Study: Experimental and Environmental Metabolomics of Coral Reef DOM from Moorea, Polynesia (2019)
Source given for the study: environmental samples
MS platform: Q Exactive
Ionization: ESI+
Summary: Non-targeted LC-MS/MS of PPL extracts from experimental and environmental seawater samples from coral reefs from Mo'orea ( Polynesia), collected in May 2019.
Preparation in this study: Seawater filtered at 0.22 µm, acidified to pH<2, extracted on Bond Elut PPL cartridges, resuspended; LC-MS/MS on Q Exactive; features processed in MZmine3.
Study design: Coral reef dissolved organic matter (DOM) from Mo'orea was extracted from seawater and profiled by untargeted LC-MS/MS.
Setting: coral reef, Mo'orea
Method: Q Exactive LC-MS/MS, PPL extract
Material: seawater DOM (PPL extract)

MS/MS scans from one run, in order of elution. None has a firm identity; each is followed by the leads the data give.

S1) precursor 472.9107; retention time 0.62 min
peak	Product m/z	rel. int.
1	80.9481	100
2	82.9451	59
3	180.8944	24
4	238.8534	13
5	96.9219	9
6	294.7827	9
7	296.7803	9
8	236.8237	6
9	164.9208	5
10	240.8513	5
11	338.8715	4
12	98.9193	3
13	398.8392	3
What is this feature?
Likely inorganic or metal-containing ion. Confidence 0.80.

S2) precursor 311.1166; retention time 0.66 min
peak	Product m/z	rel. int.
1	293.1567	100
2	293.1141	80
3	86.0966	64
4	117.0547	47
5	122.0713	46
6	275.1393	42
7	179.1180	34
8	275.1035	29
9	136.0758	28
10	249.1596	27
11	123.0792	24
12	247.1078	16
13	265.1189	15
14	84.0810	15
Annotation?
Neutral losses: HCl to 275.1393. Low-mass fragments fit 122.0713 C6H8N3+, 117.0547 C5H9O3+, 86.0966 C5H12N+. Possible markers: 86.0966 (leucine or isoleucine immonium).

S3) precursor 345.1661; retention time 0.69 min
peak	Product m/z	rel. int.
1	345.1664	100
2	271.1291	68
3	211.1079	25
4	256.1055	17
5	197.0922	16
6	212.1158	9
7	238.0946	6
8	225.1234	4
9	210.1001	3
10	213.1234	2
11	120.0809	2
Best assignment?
C15H25N2O7+; most likely C15H24N2O7 as [M+H]+. No structure assigned. Likely class: Carboxylic acids and derivatives. Confidence 0.88.

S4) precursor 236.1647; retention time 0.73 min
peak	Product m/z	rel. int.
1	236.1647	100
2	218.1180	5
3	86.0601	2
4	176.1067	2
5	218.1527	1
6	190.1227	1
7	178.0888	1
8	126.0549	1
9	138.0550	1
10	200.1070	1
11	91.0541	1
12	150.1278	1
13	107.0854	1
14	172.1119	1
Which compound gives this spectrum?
Composition C14H22NO2+; not identified further. Confidence 0.96.

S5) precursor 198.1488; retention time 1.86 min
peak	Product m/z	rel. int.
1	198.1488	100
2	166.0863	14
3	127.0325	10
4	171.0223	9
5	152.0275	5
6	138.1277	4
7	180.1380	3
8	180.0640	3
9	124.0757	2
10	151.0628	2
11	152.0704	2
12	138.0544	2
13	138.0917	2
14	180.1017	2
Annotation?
Best ion formula, uncertain: C11H20NO2+.

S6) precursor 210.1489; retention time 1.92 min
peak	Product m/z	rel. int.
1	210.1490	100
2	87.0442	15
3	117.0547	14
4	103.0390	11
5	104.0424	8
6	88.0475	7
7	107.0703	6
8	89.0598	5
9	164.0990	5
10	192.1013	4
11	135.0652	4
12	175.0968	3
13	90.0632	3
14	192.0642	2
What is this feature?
C12H20NO2+; most likely C12H19NO2 as [M+H]+. No structure assigned.

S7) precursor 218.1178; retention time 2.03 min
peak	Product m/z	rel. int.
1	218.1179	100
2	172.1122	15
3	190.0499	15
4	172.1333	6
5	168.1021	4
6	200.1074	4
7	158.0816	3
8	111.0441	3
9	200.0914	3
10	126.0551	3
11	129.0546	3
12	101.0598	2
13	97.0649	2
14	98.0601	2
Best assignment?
C13H16NO2+; most likely C13H15NO2 as [M+H]+. No structure assigned. Confidence 0.77.

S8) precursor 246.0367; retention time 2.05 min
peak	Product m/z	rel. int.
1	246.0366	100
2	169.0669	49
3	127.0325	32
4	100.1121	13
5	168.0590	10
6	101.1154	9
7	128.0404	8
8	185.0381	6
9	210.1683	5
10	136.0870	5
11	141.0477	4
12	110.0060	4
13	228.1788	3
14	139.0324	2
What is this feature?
Formula candidates: C8H12N3O2S2+ (score 0.34, explains 73%).
